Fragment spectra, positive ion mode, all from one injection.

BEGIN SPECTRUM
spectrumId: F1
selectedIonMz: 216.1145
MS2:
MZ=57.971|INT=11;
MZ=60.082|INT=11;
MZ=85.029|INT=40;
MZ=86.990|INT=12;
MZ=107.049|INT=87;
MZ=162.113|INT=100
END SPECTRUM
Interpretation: Fragments with one fitting formula: 107.049 C7H7O+. Observed at 6.5 min. CE 30.

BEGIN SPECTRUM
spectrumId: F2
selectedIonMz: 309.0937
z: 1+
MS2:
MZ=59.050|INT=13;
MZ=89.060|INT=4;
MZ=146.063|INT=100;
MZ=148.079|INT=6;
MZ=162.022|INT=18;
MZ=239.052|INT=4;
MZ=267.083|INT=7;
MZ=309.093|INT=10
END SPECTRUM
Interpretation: Best ion formula, uncertain: C11H21N2O4S2+. (p = 0.71). Observed at 6.6 min. CE 30.
Annotated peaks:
  309.093 precursor
  267.083 C9H19N2O3S2+ (loss of C2H2O)
  239.052 C7H15N2O3S2+ (loss of C4H6O)
  162.022 C5H8NO3S+ (loss of C6H13NOS)
  148.079 C6H14NOS+ (loss of C5H7NO3S)
  146.063 C6H12NOS+ (loss of C5H9NO3S)
  59.050 C3H7O+
Ranked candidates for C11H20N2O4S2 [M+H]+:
  CCC(CSSCC(NC(C)=O)C(=O)O)NC(C)=O 0.39
  not listed 0.61

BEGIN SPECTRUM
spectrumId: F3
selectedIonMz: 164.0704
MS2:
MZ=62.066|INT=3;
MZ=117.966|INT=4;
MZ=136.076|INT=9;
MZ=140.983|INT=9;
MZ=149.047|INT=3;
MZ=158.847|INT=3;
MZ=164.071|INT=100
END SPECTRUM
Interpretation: The ion is C9H10NO2+. This ion alone may not settle the call. Observed at 6.4 min. CE 30.

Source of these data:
MS platform: Thermo Scientific Q Exactive Plus
MassIVE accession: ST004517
